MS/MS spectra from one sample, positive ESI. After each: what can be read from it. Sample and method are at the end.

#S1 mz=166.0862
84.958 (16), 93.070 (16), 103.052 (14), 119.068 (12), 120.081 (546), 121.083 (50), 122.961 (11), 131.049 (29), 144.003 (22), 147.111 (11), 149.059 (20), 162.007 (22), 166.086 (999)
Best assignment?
The ion is C9H12NO2+. A better scan would help confirm this. Confidence 0.93. Elutes at 0.8 min.
Annotated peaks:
  120.081 = C8H10N+ (loss of CH2O2)
  131.049 = C9H7O+ (loss of H2O + NH3)
  166.086 = C9H12NO2+ precursor

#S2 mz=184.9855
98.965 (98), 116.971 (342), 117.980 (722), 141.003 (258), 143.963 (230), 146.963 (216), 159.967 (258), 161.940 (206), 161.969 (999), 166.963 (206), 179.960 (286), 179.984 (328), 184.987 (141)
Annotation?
Likely inorganic or metal-containing ion. Confidence 0.80. Elutes at 0.8 min.

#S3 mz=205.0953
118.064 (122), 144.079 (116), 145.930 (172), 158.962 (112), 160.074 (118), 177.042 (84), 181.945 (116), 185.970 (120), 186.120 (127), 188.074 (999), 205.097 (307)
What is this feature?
The ion is C11H13N2O2+. A better scan would help confirm this. Much of the strong signal is not assigned to this ion. Elutes at 1.0 min.

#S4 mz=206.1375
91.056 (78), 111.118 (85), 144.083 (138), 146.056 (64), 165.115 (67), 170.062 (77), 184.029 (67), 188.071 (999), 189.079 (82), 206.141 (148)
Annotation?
The ion is C9H20NO4+. A better scan would help confirm this. Much of the strong signal is not assigned to this ion. Elutes at 1.3 min.

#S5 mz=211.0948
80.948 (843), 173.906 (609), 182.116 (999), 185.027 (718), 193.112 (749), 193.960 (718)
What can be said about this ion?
Best ion formula, uncertain: C11H15O4+. A better scan would help confirm this. Elutes at 1.6 min.

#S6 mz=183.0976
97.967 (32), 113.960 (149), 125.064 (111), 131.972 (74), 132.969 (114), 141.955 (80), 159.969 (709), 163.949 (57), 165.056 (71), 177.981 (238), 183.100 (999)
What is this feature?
Best ion formula, uncertain: C6H11N6O+. A better scan would help confirm this. Much of the strong signal is not assigned to this ion. Elutes at 1.8 min.

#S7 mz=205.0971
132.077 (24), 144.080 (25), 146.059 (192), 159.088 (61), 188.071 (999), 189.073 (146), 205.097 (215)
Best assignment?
Likely Tryptophan, NC(Cc1c[nH]c2ccccc12)C(=O)O (C11H12N2O2, [M+H]+). Likely class: Indoles and derivatives. A better scan would help confirm this. Confidence 0.72. Elutes at 1.8 min.
Possible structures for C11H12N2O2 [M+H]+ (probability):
  Tryptophan, NC(Cc1c[nH]c2ccccc12)C(=O)O 0.72
  not listed 0.28
Annotated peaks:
  146.059 = C9H8NO+ (loss of C2H5NO)
  188.071 = C11H10NO2+ (loss of NH3)
  205.097 = C11H13N2O2+ precursor

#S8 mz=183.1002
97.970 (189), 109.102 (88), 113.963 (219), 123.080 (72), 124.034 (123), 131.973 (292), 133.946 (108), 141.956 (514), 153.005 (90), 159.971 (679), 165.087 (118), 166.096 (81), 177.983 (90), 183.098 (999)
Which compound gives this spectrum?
Likely inorganic or metal-containing ion. Confidence 0.80. Elutes at 1.8 min.

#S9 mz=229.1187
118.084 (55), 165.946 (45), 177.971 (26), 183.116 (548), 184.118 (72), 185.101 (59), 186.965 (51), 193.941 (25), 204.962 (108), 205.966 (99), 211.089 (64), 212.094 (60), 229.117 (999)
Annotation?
The ion is C10H17N2O4+. A better scan would help confirm this. Elutes at 1.8 min.

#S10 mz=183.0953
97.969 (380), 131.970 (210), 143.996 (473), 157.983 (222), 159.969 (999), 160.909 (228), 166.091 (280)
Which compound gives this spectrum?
Likely inorganic or metal-containing ion. A better scan would help confirm this. Confidence 0.76. Elutes at 1.8 min.

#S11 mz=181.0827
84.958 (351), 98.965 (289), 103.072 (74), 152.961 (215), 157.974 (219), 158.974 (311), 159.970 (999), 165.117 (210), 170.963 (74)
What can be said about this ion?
Likely inorganic or metal-containing ion. A better scan would help confirm this. Confidence 0.63. Elutes at 1.9 min.

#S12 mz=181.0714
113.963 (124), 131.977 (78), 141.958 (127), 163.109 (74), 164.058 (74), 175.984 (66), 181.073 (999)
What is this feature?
Best ion formula, uncertain: C7H9N4O2+. The call may need more than this one scan. Elutes at 1.9 min.

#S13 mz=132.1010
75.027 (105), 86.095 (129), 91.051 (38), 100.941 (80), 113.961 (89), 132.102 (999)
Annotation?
The ion is C6H14NO2+. Elutes at 2.0 min.

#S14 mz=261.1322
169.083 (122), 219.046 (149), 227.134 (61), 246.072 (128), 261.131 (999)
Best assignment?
Best ion formula, uncertain: C10H22NaO6+. This ion alone may not settle the call. Elutes at 2.0 min.

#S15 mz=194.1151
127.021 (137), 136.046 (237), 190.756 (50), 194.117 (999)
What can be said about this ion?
Best ion formula, uncertain: C9H17NNaO2+. This ion alone may not settle the call. Elutes at 2.1 min.

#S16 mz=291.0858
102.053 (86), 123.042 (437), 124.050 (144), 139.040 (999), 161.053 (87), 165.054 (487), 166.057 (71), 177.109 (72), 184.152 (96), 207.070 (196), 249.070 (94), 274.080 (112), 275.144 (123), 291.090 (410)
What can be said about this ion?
The ion is C15H15O6+. A better scan would help confirm this. Confidence 0.97. Elutes at 2.3 min.
Annotated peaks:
  139.040 = C7H7O3+
  165.054 = C9H9O3+

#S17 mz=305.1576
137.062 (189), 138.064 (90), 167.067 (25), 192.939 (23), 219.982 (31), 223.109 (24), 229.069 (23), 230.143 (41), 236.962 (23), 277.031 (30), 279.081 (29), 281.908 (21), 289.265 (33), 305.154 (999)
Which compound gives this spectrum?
The ion is C12H26NaO7+. This ion alone may not settle the call. Elutes at 2.3 min.

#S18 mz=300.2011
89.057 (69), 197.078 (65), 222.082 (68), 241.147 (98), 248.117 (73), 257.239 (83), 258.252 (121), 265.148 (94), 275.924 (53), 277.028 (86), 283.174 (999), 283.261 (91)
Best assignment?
Likely Hexaethylene glycol, OCCOCCOCCOCCOCCOCCO (C12H26O7, [M+NH4]+). Likely class: Organooxygen compounds. A better scan would help confirm this. Confidence 0.89. Elutes at 2.3 min.
Possible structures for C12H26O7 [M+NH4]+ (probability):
  Hexaethylene glycol, OCCOCCOCCOCCOCCOCCO 0.89
  not listed 0.11
Annotated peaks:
  283.174 = C12H27O7+ (loss of NH3)

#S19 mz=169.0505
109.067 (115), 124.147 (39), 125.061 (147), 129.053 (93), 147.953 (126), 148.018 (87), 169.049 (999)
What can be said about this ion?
Best ion formula, uncertain: C8H9O4+. A better scan would help confirm this. Elutes at 2.3 min.

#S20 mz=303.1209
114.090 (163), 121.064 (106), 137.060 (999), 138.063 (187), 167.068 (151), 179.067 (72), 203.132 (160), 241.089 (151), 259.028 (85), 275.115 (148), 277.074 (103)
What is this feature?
Best ion formula, uncertain: C17H19O5+. A better scan would help confirm this. Confidence 0.80. Elutes at 2.4 min.
Annotated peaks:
  121.064 = C8H9O+
  137.060 = C8H9O2+

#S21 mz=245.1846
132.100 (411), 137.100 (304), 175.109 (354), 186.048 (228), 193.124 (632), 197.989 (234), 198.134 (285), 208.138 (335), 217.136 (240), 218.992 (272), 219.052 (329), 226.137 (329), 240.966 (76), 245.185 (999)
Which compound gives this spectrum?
The ion is C12H25N2O3+. A better scan would help confirm this. Much of the strong signal is not assigned to this ion. Elutes at 2.4 min.

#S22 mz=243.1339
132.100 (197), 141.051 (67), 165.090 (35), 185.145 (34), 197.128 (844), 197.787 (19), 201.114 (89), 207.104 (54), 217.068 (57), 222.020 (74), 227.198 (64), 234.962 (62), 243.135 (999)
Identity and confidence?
Likely formula C11H18N2O4 ([M+H]+, ion C11H19N2O4+). Likely class: Carboxylic acids and derivatives. Confidence 0.80. Elutes at 2.4 min.
Possible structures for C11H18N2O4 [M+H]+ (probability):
  Pyroglutamylleucine, CC(C)CC(NC(=O)C1CCC(=O)N1)C(=O)O 0.44
  PyroglutamylIsoleucine, CCC(C)C(NC(=O)C1CCC(=O)N1)C(=O)O 0.23
  not listed 0.33
Annotated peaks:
  165.090 = C10H13O2+ (loss of CH6N2O2)
  197.128 = C10H17N2O2+ (loss of CH2O2)
  243.135 = C11H19N2O4+ precursor

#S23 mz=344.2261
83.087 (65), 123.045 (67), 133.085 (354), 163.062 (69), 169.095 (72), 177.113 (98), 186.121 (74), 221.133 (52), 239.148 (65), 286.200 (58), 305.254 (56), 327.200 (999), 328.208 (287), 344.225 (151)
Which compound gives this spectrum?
Likely heptaethylene glycol, OCCOCCOCCOCCOCCOCCOCCO (C14H30O8, [M+NH4]+). Likely class: Organooxygen compounds. A better scan would help confirm this. Confidence 0.88. Elutes at 2.5 min.
Possible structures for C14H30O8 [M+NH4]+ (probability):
  heptaethylene glycol, OCCOCCOCCOCCOCCOCCOCCO 0.88
  not listed 0.12
Annotated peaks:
  133.085 = C6H13O3+
  239.148 = C10H23O6+
  327.200 = C14H31O8+ (loss of NH3)
  344.225 = C14H34NO8+ precursor

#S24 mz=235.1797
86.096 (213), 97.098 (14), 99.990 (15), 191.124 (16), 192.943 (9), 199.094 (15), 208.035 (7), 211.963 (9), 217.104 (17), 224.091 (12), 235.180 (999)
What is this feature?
Likely formula C14H22N2O ([M+H]+, ion C14H23N2O+). Likely class: Benzene and substituted derivatives. Confidence 0.85. Elutes at 2.5 min.
Annotated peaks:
  86.096 = C5H12N+
  235.180 = C14H23N2O+ precursor

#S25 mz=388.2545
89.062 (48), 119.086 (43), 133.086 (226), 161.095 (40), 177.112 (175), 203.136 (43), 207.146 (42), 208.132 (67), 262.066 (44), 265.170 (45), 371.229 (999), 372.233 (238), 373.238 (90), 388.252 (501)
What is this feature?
Likely Octaethylene glycol, OCCOCCOCCOCCOCCOCCOCCOCCO (C16H34O9, [M+NH4]+). Likely class: Organooxygen compounds. Confidence 0.84. Elutes at 2.6 min.
Possible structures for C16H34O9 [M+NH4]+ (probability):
  Octaethylene glycol, OCCOCCOCCOCCOCCOCCOCCOCCO 0.84
  not listed 0.16
Annotated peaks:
  119.086 = C9H11+
  133.086 = C6H13O3+
  177.112 = C8H17O4+
  208.132 = C12H18NO2+
  371.229 = C16H35O9+ (loss of NH3)
  388.252 = C16H38NO9+ precursor

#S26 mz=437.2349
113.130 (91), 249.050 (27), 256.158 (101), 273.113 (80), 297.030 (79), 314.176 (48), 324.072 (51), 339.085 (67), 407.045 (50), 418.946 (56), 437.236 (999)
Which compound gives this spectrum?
The ion is C18H38NaO10+. This ion alone may not settle the call. Elutes at 2.7 min.

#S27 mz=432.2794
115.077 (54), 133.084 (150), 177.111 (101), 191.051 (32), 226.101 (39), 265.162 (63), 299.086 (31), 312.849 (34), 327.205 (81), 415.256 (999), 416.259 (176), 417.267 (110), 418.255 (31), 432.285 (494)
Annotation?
Best ion formula, uncertain: C18H42NO10+. This ion alone may not settle the call. Confidence 0.86. Elutes at 2.7 min.
Annotated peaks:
  177.111 = C8H17O4+
  415.256 = C18H39O10+ (loss of NH3)

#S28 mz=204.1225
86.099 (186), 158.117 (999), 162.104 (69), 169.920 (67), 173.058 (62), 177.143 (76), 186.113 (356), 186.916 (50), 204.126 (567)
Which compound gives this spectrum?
Candidate ion formulas, none certain: C9H18NO4+ 0.92. Top candidate: [M+H]+ of C9H17NO4. Assuming C9H18NO4+: peaks explained: 186.113 C9H16NO3+, 158.117 C8H16NO2+. Mass differences fit H2O to 186.113, CH2O2 to 158.117. Elutes at 2.7 min.

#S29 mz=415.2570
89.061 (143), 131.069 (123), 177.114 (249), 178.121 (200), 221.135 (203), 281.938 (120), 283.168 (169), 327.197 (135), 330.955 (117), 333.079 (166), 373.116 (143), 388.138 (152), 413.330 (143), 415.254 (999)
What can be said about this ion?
The ion is C18H39O10+. A better scan would help confirm this. Elutes at 2.8 min.

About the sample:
Source: Homo sapiens
Mass spectrometer: maXis
Preparation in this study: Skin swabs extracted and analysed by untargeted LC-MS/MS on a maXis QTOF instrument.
Clinical group: psoriasis
Material: skin swab
Data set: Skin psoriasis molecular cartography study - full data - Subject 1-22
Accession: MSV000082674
